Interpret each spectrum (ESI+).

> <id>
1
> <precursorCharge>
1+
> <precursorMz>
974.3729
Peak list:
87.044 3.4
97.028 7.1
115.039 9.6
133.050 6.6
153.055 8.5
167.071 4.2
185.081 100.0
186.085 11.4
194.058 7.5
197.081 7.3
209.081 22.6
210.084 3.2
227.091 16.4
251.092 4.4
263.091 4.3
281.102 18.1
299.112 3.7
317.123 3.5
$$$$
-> Tentative composition C40H64NO26+. Retention 2.2 min.
Peak formulas, by exact mass: 97.028 = C5H5O2+ | 115.039 = C5H7O3+ | 133.050 = C5H9O4+ | 153.055 = C8H9O3+ | 167.071 = C9H11O3+ | 185.081 = C9H13O4+ | 197.081 = C10H13O4+ | 209.081 = C11H13O4+ | 227.091 = C11H15O5+ | 251.092 = C13H15O5+ | 263.091 = C14H15O5+ | 281.102 = C14H17O6+

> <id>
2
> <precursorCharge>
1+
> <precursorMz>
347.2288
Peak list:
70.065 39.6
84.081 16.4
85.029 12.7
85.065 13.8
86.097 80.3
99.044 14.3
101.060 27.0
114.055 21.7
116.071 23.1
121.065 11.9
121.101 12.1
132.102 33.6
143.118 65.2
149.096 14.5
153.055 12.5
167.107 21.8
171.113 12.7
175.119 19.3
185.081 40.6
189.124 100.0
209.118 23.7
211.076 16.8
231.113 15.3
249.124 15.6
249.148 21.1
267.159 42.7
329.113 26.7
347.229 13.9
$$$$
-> Tentative formulas, best first: C15H31N4O5+ (80% of fragment height). Top candidate: [M+H]+ of C15H30N4O5. Assuming C15H31N4O5+: fragments: 209.118 C12H17O3+, 189.124 C8H17N2O3+, 185.081 C9H13O4+, 175.119 C6H15N4O2+, 171.113 C8H15N2O2+, 167.107 C10H15O2+, 153.055 C8H9O3+, 149.096 C10H13O+, 143.118 C7H15N2O+, 132.102 C6H14NO2+, 121.101 C9H13+, 121.065 C8H9O+, 116.071 C5H10NO2+, 114.055 C5H8NO2+, 101.060 C5H9O2+, 99.044 C5H7O2+, 86.097 C5H12N+, 85.065 C5H9O+, 85.029 C4H5O2+, 84.081 C5H10N+, 70.065 C4H8N+. Retention 2.3 min.

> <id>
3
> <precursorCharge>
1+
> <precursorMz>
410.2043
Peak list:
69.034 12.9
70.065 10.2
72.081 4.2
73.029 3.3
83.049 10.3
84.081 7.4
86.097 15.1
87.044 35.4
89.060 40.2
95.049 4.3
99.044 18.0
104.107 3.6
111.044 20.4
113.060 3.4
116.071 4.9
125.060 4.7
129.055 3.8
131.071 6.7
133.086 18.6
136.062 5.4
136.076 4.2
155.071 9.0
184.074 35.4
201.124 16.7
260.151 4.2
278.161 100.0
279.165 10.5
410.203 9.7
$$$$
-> Mass differences fit C5H8O4 to 278.161. By mass alone: 155.071 C8H11O3+, 136.062 C5H6N5+, 133.086 C6H13O3+, 131.071 C6H11O3+, 111.044 C6H7O2+, 99.044 C5H7O2+, 89.060 C4H9O2+, 87.044 C4H7O2+, 86.097 C5H12N+, 84.081 C5H10N+, 83.049 C5H7O+, 70.065 C4H8N+, 69.034 C4H5O+. Commonly read as 133.086 (polyethylene glycol unit), 89.060 (polyethylene glycol unit), though other structures fit. Retention 2.3 min.

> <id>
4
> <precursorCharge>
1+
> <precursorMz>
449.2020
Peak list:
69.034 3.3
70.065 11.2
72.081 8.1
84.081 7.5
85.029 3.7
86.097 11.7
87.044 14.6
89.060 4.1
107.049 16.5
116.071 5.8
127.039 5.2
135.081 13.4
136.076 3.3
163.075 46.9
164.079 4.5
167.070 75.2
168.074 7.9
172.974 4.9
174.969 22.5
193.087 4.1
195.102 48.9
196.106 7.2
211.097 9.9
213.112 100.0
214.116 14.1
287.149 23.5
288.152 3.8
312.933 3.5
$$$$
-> Mass differences fit C6H10O5 to 287.149. By mass alone: 135.081 C9H11O+, 127.039 C6H7O3+, 116.071 C5H10NO2+, 107.049 C7H7O+, 87.044 C4H7O2+, 86.097 C5H12N+, 84.081 C5H10N+, 72.081 C4H10N+, 70.065 C4H8N+. Retention 2.4 min.

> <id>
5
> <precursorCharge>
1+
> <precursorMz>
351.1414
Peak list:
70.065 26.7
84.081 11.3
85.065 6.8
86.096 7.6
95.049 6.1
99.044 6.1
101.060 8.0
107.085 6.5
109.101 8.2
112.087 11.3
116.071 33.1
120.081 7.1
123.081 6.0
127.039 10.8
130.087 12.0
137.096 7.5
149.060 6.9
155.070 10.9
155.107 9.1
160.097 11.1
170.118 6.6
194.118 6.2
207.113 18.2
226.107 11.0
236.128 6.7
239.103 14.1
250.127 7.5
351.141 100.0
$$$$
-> Tentative formulas, best first: C14H19N6O5+ (96% of fragment height). Top candidate: [M+H]+ of C14H18N6O5. Assuming C14H19N6O5+: fragments: 239.103 C11H15N2O4+, 226.107 C11H16NO4+, 207.113 C11H15N2O2+, 194.118 C11H16NO2+, 170.118 C9H16NO2+, 160.097 C7H14NO3+, 155.107 C9H15O2+, 155.070 C8H11O3+, 149.060 C9H9O2+, 137.096 C9H13O+, 130.087 C6H12NO2+, 127.039 C6H7O3+, 123.081 C8H11O+, 120.081 C8H10N+, 116.071 C5H10NO2+, 112.087 C5H10N3+, 109.101 C8H13+, 107.085 C8H11+, 101.060 C5H9O2+, 99.044 C5H7O2+, 95.049 C6H7O+, 86.096 C5H12N+, 85.065 C5H9O+, 84.081 C5H10N+, 70.065 C4H8N+. Retention 2.5 min.

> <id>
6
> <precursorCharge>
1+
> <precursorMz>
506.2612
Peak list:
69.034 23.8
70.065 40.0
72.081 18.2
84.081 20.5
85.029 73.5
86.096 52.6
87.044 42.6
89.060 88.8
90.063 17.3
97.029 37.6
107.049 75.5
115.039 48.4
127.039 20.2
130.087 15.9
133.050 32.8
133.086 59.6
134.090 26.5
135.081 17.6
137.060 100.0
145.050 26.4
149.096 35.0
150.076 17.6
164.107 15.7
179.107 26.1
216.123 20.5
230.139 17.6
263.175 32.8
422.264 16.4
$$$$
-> Tentative composition C24H36N5O7+. The call may need more than this one scan. Retention 2.6 min.
Peak formulas, by exact mass: 69.034 = C4H5O+ | 70.065 = C4H8N+ | 72.081 = C4H10N+ | 84.081 = C5H10N+ | 85.029 = C4H5O2+ | 86.096 = C5H12N+ | 87.044 = C4H7O2+ | 97.029 = C5H5O2+ | 107.049 = C7H7O+ | 115.039 = C5H7O3+ | 127.039 = C6H7O3+ | 130.087 = C6H12NO2+ | 133.050 = C5H9O4+ | 135.081 = C9H11O+ | 137.060 = C8H9O2+ | 145.050 = C6H9O4+ | 149.096 = C10H13O+ | 150.076 = C5H12NO4+ | 164.107 = C10H14NO+ | 179.107 = C11H15O2+ | 216.123 = C10H18NO4+ | 230.139 = C11H20NO4+ | 263.175 = C15H23N2O2+
Structure candidates for C24H35N5O7 [M+H]+, most likely first: CC(N)C(=O)NC(C)C(=O)NC(Cc1ccccc1)C(=O)N1CCCC1C(=O)NC(C(=O)O)C(C)O (in silico) (0.11) | none of these (0.89)

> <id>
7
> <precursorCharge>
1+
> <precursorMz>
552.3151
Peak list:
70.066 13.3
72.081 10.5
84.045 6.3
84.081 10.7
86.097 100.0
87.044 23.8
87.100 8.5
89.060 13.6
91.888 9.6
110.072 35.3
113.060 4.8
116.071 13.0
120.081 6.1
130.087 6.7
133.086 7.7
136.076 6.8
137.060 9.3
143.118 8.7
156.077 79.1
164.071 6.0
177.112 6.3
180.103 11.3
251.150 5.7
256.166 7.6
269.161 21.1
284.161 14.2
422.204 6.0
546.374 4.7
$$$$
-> By mass alone: 156.077 C6H10N3O2+, 143.118 C7H15N2O+, 137.060 C8H9O2+, 136.076 C8H10NO+, 133.086 C6H13O3+, 120.081 C8H10N+, 116.071 C5H10NO2+, 110.072 C5H8N3+, 89.060 C4H9O2+, 87.044 C4H7O2+, 86.097 C5H12N+, 84.081 C5H10N+, 84.045 C4H6NO+, 72.081 C4H10N+, 70.066 C4H8N+. Commonly read as 110.072 (histidine immonium), 86.097 (leucine or isoleucine immonium), though other structures fit. Retention 2.7 min.

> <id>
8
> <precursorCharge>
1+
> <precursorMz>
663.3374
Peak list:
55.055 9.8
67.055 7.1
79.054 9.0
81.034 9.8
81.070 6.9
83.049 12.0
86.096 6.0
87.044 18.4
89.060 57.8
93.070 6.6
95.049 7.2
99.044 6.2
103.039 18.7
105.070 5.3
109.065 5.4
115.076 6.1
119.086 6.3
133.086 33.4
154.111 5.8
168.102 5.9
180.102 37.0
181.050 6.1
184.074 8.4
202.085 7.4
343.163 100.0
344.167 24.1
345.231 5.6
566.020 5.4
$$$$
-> C34H48N4NaO8+; most likely C17H24N2O4 as [2M+Na]+. No structure assigned. Another ion of the same compound would help confirm this. Retention 3.3 min.
Peak formulas, by exact mass: 55.055 = C4H7+ | 67.055 = C5H7+ | 79.054 = C6H7+ | 81.034 = C5H5O+ | 81.070 = C6H9+ | 83.049 = C5H7O+ | 86.096 = C5H12N+ | 87.044 = C4H7O2+ | 93.070 = C7H9+ | 95.049 = C6H7O+ | 99.044 = C5H7O2+ | 103.039 = C4H7O3+ | 105.070 = C8H9+ | 109.065 = C7H9O+ | 115.076 = C6H11O2+ | 119.086 = C9H11+ | 168.102 = C9H14NO2+ | 180.102 = C10H14NO2+ | 181.050 = C9H9O4+ | 184.074 = C10H11NNaO+ | 202.085 = C10H13NNaO2+ | 343.163 = C17H24N2NaO4+ | 345.231 = C22H30N2Na+

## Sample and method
Organism: Homo sapiens
Acquired on: Q Exactive
Study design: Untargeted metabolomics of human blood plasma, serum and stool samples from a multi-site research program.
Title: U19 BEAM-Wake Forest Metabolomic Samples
